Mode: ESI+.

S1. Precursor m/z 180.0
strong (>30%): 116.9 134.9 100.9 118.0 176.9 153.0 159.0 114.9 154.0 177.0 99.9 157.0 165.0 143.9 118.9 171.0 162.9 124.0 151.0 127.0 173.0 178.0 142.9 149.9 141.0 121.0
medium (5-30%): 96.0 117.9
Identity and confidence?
Reads as inorganic or metal-containing ion. tR 801 s.

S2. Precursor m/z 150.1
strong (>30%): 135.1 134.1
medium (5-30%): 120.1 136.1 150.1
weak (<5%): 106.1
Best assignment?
Tentative composition C10H16N+. A better scan would help confirm this. tR 802 s.

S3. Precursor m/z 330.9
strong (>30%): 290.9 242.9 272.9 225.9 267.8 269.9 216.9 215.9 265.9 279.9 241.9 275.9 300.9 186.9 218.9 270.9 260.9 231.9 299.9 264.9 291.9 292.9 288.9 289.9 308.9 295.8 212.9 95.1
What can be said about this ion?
Reads as inorganic or metal-containing ion. tR 827 s.

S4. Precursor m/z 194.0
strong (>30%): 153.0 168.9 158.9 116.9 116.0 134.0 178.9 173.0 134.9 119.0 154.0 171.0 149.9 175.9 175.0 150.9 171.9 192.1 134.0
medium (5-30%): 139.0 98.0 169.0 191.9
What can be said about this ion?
Reads as inorganic or metal-containing ion. tR 837 s.

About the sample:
Sample origin: Homo sapiens
Acquired on: maXis
Material: sputum
Extract: ethyl acetate then methanol
Clinical group: cystic fibrosis
Method: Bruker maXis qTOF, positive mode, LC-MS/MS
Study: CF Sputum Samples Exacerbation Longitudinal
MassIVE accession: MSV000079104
